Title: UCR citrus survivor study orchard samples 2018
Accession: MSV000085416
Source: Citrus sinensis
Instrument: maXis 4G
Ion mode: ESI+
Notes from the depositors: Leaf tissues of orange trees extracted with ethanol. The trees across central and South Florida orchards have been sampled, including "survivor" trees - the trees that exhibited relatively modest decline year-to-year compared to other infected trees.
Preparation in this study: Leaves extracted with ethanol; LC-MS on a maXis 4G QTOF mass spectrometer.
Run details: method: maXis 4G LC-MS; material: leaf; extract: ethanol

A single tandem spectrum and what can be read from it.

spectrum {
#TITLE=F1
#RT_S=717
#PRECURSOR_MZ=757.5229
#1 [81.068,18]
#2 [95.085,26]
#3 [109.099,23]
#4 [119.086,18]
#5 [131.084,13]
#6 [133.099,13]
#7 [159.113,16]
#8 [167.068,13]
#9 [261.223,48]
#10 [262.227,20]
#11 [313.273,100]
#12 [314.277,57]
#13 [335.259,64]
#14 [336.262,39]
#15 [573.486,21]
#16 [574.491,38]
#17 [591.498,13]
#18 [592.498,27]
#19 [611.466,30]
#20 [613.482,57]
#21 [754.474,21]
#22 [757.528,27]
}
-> Best ion formula, uncertain: C45H73O9+. This scan alone may not settle the call. Estimated probability 0.81.
Peaks: 95.085 = C7H11+ | 131.084 = C10H11+ | 313.273 = C19H37O3+ | 573.486 = C37H65O4+ | 574.491 = C37H66O4+• | 591.498 = C37H67O5+ | 592.498 = C44H64+• | 611.466 = C39H63O5+ | 613.482 = C39H65O5+ | 757.528 = C45H73O9+ (precursor)
